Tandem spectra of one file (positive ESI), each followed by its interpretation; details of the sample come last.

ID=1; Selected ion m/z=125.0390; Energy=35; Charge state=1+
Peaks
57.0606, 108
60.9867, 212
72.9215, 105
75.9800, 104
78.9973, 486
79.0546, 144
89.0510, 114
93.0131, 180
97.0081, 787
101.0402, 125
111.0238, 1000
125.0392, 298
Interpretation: Probably not a sample metabolite as such: aluminium adduct ion, AlC2H10O4+. Observed at 4.9 min.

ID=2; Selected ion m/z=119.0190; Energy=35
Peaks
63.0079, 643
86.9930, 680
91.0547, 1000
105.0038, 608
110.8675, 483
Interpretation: Probably not a sample metabolite as such: magnesium adduct ion, MgC2H7O4+. This scan alone may not settle the call. Observed at 4.9 min.

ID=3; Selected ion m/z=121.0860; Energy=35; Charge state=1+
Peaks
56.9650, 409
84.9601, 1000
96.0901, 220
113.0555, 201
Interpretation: Tentative composition C5H13O3+. Some main peaks are unassigned, so the spectrum may be mixed. The spectrum may be mixed. Observed at 4.9 min.

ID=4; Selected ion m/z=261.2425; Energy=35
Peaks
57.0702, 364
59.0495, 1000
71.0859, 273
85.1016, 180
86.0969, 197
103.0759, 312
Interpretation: Low-mass fragments fit 103.0759 C5H11O2+, 85.1016 C6H13+, 71.0859 C5H11+, 59.0495 C3H7O+, 57.0702 C4H9+. Formula: undetermined. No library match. Observed at 5.0 min.

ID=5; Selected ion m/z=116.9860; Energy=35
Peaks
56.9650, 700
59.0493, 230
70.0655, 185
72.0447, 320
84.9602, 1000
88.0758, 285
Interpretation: Reads as inorganic or metal-containing ion. This scan alone may not settle the call. Observed at 5.0 min.

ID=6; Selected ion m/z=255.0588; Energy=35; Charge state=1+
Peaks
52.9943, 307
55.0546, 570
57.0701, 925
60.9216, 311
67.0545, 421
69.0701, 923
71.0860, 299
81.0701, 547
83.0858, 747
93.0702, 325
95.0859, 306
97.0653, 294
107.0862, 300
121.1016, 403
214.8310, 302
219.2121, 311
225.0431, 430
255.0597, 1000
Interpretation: Tentatively CC(NC(=O)C(=O)NC(C)C(=O)O)C(=O)O (C8H12N2O6, [M+Na]+). Another ion of the same compound would help confirm this. Observed at 5.0 min.
Peak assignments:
  m/z 55.0546 C4H7+
  m/z 57.0701 C4H9+
  m/z 67.0545 C5H7+
  m/z 69.0701 C5H9+
  m/z 71.0860 C5H11+
  m/z 81.0701 C6H9+
  m/z 83.0858 C6H11+
  m/z 93.0702 C7H9+
  m/z 95.0859 C7H11+
  m/z 97.0653 C6H9O+
  m/z 255.0597 C8H12N2NaO6+ precursor

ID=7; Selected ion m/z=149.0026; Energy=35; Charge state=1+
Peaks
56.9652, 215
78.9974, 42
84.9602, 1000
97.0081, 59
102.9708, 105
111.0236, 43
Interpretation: Probably not a sample metabolite as such: calcium adduct ion, CaC5H5N2O+. Observed at 5.0 min.

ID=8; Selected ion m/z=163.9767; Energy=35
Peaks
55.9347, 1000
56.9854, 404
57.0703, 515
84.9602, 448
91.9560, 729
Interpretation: Reads as inorganic or metal-containing ion. Observed at 5.0 min.

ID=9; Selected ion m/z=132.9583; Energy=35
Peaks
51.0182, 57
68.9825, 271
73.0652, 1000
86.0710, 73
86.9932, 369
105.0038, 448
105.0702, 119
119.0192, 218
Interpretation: Formula: undetermined. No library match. The spectrum may be mixed. Observed at 5.0 min.

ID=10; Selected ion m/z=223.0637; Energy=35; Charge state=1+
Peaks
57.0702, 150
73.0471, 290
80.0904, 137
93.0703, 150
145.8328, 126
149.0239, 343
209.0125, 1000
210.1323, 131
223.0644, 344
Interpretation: Low-mass fragments fit 93.0703 C7H9+, 57.0702 C4H9+. Formula: undetermined. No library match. Observed at 5.0 min.

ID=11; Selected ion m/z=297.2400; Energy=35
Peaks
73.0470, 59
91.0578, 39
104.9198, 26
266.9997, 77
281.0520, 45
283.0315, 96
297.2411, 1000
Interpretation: Ion formula C16H34NaO3+; adduct and structure open. Another ion of the same compound would help confirm this. Observed at 5.0 min.

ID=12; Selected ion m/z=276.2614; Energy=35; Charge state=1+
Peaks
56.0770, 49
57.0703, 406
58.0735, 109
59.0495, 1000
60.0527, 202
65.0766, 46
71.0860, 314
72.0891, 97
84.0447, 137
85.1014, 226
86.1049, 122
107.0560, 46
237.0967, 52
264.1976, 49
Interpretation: Ion C16H35O3+, likely [M+H]+ of C16H34O3; structure open. What was isolated is the M+1 isotope of that ion. Observed at 5.0 min.

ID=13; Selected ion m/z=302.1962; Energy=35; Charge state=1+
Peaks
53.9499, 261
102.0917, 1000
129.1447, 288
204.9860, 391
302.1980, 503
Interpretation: Tentative composition C15H28NO5+. Observed at 5.0 min.
Peak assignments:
  m/z 102.0917 C5H12NO+
  m/z 302.1980 C15H28NO5+ precursor

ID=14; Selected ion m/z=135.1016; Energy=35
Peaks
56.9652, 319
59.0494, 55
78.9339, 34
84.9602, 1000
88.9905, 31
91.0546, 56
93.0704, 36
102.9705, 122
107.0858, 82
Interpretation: Tentative composition C6H15O3+. Some main peaks are unassigned, so the spectrum may be mixed. The spectrum may be mixed. Observed at 5.0 min.

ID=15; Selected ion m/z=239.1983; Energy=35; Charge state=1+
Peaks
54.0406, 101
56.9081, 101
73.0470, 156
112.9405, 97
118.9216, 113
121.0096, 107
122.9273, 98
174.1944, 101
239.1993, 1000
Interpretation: Ion formula C13H28NaO2+; adduct and structure open. Another ion of the same compound would help confirm this. Observed at 5.0 min.

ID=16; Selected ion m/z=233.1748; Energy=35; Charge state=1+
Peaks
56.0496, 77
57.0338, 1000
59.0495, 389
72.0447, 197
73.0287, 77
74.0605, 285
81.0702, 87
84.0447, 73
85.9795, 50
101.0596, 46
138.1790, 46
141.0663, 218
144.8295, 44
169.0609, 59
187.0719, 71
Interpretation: Tentative composition C12H25O4+. This scan alone may not settle the call. Observed at 5.0 min.
Peak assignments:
  m/z 57.0338 C3H5O+
  m/z 59.0495 C3H7O+
  m/z 73.0287 C3H5O2+
  m/z 81.0702 C6H9+
  m/z 101.0596 C5H9O2+

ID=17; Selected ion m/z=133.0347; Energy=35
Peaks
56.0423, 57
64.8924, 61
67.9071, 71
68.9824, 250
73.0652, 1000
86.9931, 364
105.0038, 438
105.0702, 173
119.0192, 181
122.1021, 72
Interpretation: Probably not a sample metabolite as such: magnesium adduct ion, MgC3H9O4+. The spectrum may be mixed. Observed at 5.0 min.

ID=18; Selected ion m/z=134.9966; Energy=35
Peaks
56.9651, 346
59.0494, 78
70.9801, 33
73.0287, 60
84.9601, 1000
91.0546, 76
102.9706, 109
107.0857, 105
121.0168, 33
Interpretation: Probably not a sample metabolite as such: calcium adduct ion, CaC2H7O4+. The spectrum may be mixed. Observed at 5.0 min.

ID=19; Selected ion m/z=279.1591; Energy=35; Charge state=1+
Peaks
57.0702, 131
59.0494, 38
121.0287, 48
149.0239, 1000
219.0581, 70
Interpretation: [M+H]+ of C16H22O4; probably Dibutyl phthalate, CCCCOC(=O)c1ccccc1C(=O)OCCCC or a near isomer. Class: Benzene and substituted derivatives. Observed at 5.0 min.
Peak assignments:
  m/z 57.0702 C4H9+
  m/z 121.0287 C7H5O2+
  m/z 149.0239 C8H5O3+
Ranked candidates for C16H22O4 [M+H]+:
  Dibutyl phthalate, CCCCOC(=O)c1ccccc1C(=O)OCCCC 0.82
  Diisobutyl phthalate, CC(C)COC(=O)c1ccccc1C(=O)OCC(C)C 0.06
  other 0.12

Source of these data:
Sample origin: Vibrio cholerae
Instrument: Thermo Fusion Orbitrap
Study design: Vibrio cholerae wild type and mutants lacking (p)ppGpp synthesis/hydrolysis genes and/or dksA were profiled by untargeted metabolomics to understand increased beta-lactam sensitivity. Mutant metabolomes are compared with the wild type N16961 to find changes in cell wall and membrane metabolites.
Material: bacterial cells
Method: rp pos
Strain: N16961 background
This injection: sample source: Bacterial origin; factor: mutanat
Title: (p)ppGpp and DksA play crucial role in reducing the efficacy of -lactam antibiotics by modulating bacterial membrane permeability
